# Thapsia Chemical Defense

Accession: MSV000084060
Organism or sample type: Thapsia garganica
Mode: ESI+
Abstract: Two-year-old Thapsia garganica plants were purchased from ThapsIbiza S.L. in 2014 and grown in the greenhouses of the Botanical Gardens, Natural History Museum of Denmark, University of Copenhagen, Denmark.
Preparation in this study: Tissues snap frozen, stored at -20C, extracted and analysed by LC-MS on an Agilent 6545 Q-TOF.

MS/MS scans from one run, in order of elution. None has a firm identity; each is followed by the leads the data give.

spec = Spectrum(id="S1", parent_mz=336.3260, rt_sec=231, charge_state="1+", data={41.038: (34, "C3H5+"), 43.054: (59, "C3H7+"), 55.054: (98, "C4H7+"), 57.069: (29, "C4H9+"), 67.054: (84, "C5H7+"), 69.070: (100, "C5H9+"), 81.070: (32, "C6H9+"), 83.085: (40, "C6H11+"), 95.085: (56, "C7H11+"), 109.101: (22, "C8H13+")})
Annotation: Likely formula C22H41NO ([M+H]+, ion C22H42NO+).

spec = Spectrum(id="S2", parent_mz=285.1594, rt_sec=232, charge_state="1+", data={178.064: 35, 181.089: (29, "C13H11N+•"), 182.096: (32, "C13H12N+ loss of C4H9NO2"), 196.075: (61, "C13H10NO+ loss of C4H11NO"), 197.120: (27, "C14H15N+•"), 198.078: (88, "C12H10N2O+•"), 199.124: (36, "C13H15N2+ loss of C4H6O2"), 210.092: (100, "C14H12NO+ loss of C3H9NO"), 212.093: (70, "C13H12N2O+•"), 227.118: (39, "C14H15N2O+ loss of C3H6O")})
Annotation: Likely formula C17H20N2O2 ([M+H]+, ion C17H21N2O2+).
Ranked candidates for C17H20N2O2 [M+H]+: COC(=O)C1CC2c3cccc4[nH]cc(c34)CC2N(C)C1 0.31 | COc1ccc2c3ccnc(C)c3n(CCC(C)O)c2c1 (in silico) 0.03 | other 0.66

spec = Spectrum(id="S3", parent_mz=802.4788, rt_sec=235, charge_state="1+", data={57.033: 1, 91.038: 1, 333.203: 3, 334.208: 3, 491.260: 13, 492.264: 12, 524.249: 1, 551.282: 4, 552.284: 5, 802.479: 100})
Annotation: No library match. Formula: undetermined. Fragments with one fitting formula: 91.038 C3H7O3+, 57.033 C3H5O+.
